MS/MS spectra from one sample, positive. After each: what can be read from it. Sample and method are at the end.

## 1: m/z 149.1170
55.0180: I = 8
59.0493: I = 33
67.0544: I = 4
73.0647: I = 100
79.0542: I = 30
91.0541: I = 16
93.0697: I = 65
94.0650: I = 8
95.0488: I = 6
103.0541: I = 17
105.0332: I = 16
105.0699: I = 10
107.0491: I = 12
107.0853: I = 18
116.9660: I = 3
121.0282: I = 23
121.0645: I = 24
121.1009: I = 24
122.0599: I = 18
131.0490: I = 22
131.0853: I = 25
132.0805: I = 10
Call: Assigned ions: 79.0542 C6H7+, 73.0647 C4H9O+, 59.0493 C3H7O+. Ion C7H17O3+, likely [M+H]+ of C7H16O3; structure open. It comes off at 102 s.

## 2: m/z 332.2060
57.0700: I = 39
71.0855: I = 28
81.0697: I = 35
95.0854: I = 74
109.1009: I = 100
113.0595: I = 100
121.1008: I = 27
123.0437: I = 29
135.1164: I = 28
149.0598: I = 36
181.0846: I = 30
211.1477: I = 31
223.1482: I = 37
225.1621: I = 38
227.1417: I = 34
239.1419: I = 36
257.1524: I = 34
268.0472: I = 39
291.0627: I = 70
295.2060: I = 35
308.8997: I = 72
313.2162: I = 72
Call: Best ion formula, uncertain: C16H30NO6+. It comes off at 104 s.

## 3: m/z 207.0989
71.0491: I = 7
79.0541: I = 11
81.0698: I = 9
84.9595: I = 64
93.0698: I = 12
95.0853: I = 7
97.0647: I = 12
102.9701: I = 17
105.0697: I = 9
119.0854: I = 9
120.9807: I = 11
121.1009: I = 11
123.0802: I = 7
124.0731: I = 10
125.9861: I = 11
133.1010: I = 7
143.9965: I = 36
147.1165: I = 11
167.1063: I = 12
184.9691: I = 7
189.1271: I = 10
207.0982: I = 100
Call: Best ion formula, uncertain: C10H16NaO3+. A better scan would help confirm this. It comes off at 104 s.

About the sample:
Sample origin: Alternaria
Instrument: Q Exactive
Preparation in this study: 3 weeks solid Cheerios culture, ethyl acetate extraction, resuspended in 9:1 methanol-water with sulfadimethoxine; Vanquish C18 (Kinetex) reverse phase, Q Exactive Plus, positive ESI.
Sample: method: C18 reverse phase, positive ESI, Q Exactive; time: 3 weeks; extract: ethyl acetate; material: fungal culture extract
Project: Chemical and Genetic Fungal Diversity
